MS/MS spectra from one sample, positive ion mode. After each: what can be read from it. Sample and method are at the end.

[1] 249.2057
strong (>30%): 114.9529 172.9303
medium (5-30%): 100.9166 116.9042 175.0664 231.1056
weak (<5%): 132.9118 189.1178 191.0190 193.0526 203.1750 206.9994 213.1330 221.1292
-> Composition C13H29O4+; not identified further. A better scan would help confirm this. Some main peaks are unassigned, so the spectrum may be mixed. tR 4004 s. Energy setting: 35.

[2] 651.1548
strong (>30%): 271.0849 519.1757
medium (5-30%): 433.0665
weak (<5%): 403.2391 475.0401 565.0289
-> Composition C29H31O17+; not identified further. A better scan would help confirm this. Some main peaks are unassigned, so the spectrum may be mixed. tR 3897 s. Energy setting: 35.

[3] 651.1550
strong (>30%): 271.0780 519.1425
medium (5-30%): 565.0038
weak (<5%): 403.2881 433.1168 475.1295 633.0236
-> Composition C29H31O17+; not identified further. A better scan would help confirm this. tR 4102 s. Energy setting: 35.

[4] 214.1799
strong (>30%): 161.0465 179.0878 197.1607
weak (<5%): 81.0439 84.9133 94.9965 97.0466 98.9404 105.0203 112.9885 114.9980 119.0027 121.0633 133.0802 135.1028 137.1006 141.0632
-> Composition C12H24NO2+; not identified further. A better scan would help confirm this. Some main peaks are unassigned, so the spectrum may be mixed. tR 3903 s. Energy setting: 35.

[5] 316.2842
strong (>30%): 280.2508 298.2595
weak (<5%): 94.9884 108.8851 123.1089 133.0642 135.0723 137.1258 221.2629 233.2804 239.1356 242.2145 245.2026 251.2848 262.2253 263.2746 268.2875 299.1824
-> Best ion formula, uncertain: C18H38NO3+. A better scan would help confirm this. Some main peaks are unassigned, so the spectrum may be mixed. tR 3862 s. Energy setting: 35.

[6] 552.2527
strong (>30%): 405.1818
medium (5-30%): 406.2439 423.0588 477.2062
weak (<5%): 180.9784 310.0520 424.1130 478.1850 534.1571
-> Tentative formulas, best first: C30H38N3O5S+ (score 0.11, explains 73%). tR 4219 s. Energy setting: 35.

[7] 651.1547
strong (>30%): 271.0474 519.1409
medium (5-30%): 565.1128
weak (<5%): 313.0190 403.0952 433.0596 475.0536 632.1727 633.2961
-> Composition C29H31O17+; not identified further. A better scan would help confirm this. tR 4185 s. Energy setting: 35.

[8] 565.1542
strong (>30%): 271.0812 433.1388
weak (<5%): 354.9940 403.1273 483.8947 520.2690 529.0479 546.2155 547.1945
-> Tentative formulas, best first: C20H30N4O13P+ (score 0.12, explains 74%). tR 3729 s. Energy setting: 35.

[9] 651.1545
strong (>30%): 271.0399 519.0842
medium (5-30%): 433.0995 [C17H21O13+]
weak (<5%): 403.1652 475.1061 501.0822 565.0494 607.1502 633.1082
-> Composition C29H31O17+; not identified further. A better scan would help confirm this. tR 3829 s. Energy setting: 35.

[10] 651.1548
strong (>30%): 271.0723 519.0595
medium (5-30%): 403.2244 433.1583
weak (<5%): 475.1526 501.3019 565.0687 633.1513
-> Composition C29H31O17+; not identified further. A better scan would help confirm this. Some main peaks are unassigned, so the spectrum may be mixed. tR 3999 s. Energy setting: 35.

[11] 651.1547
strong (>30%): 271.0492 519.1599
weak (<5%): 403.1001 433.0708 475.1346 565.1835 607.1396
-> Composition C29H31O17+; not identified further. A better scan would help confirm this. Some main peaks are unassigned, so the spectrum may be mixed. tR 4068 s. Energy setting: 35.

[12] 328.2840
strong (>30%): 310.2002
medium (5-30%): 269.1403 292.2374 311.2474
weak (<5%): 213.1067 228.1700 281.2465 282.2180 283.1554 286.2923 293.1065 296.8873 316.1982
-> Best ion formula, uncertain: C19H38NO3+. A better scan would help confirm this. Some main peaks are unassigned, so the spectrum may be mixed. tR 4112 s. Energy setting: 35.

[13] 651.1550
strong (>30%): 271.0815 [C12H15O7+] 519.0933 [C27H19O11+ loss of C2H12O6]
medium (5-30%): 565.0941
weak (<5%): 313.1288 403.0712 433.1316 475.1296 501.2505 632.9966
-> Composition C29H31O17+; not identified further. A better scan would help confirm this. tR 3748 s. Energy setting: 35.

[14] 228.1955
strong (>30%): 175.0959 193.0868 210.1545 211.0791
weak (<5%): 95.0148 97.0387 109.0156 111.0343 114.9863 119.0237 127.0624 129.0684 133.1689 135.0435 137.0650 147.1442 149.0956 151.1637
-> Best ion formula, uncertain: C13H26NO2+. Some main peaks are unassigned, so the spectrum may be mixed. tR 4233 s. Energy setting: 35.

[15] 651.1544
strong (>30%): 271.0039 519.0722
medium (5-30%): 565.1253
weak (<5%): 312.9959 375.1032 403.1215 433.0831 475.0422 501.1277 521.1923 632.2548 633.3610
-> Composition C29H31O17+; not identified further. A better scan would help confirm this. tR 4219 s. Energy setting: 35.

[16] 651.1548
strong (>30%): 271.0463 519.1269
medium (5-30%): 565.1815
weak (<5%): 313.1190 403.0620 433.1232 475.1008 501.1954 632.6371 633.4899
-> Composition C29H31O17+; not identified further. A better scan would help confirm this. tR 3931 s. Energy setting: 35.

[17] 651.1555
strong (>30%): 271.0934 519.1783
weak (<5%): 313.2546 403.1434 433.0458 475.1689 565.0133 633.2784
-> Composition C29H31O17+; not identified further. A better scan would help confirm this. Some main peaks are unassigned, so the spectrum may be mixed. tR 4152 s. Energy setting: 35.

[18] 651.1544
strong (>30%): 271.0539 519.1494 [C25H27O12+ loss of C4H4O5]
medium (5-30%): 565.1525
weak (<5%): 313.0629 403.1946 433.1567 475.0977 501.2106
-> Composition C29H31O17+; not identified further. A better scan would help confirm this. tR 4031 s. Energy setting: 35.

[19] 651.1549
strong (>30%): 271.1180 [C13H19O6+] 519.1487 [C25H27O12+ loss of C4H4O5]
medium (5-30%): 433.0306 565.0240
weak (<5%): 313.1704 403.1548 475.0219 501.2693 607.0613 633.1656
-> C29H31O17+; most likely C29H30O17 as [M+H]+. No structure assigned. A better scan would help confirm this. tR 3965 s. Energy setting: 35.

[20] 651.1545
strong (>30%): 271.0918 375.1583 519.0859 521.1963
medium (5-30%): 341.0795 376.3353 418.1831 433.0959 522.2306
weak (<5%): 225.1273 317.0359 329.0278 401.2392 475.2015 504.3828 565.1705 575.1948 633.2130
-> Composition C29H31O17+; not identified further. A better scan would help confirm this. Some main peaks are unassigned, so the spectrum may be mixed. tR 4250 s. Energy setting: 35.

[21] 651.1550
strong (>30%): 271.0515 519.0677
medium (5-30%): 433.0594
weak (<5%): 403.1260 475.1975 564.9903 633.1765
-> Composition C29H31O17+; not identified further. A better scan would help confirm this. tR 3863 s. Energy setting: 35.

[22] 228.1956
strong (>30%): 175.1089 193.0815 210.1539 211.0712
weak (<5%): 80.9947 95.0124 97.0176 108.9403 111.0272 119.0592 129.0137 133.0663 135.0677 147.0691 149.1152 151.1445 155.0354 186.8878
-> Best ion formula, uncertain: C13H26NO2+. Some main peaks are unassigned, so the spectrum may be mixed. tR 4203 s. Energy setting: 35.

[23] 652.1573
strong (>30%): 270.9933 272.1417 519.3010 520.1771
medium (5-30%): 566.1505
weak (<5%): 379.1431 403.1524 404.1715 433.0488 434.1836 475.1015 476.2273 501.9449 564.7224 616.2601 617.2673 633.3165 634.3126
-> Best ion formula, uncertain: C29H31O17+. The selected precursor is its M+1 isotope peak. tR 3943 s. Energy setting: 35.

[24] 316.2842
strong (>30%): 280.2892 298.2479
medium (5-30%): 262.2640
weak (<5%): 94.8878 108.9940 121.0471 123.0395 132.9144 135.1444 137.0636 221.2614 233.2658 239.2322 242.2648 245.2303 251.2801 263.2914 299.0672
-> Best ion formula, uncertain: C18H38NO3+. A better scan would help confirm this. tR 3824 s. Energy setting: 35.

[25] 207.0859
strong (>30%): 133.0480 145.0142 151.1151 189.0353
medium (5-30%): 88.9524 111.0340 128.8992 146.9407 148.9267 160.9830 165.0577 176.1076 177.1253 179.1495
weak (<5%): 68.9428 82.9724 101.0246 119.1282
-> Composition C8H15O6+; not identified further. A better scan would help confirm this. Some main peaks are unassigned, so the spectrum may be mixed. The spectrum may be mixed. tR 3725 s. Energy setting: 35.

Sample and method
Listed for the study as a whole: Petroselinum crispum, blank sample
Mass spectrometer: LTQ-FT (Thermo Fisher Scientific)
Sample: tissue: shoot; organism: Petroselinum crispum; cultivar: Paramount; treatment: greenhouse grown, 34S labeled
Data set: LC-MS analysis of parsley
